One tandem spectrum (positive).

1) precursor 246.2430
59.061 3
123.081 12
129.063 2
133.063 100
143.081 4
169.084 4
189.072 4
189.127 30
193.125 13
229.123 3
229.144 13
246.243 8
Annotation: Tentative composition C14H32NO2+. It comes off at 1.5 min.

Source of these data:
Organism: Mus musculus
Material: retinal tissue
Time: 1 year old
Genotype: wild type
Project: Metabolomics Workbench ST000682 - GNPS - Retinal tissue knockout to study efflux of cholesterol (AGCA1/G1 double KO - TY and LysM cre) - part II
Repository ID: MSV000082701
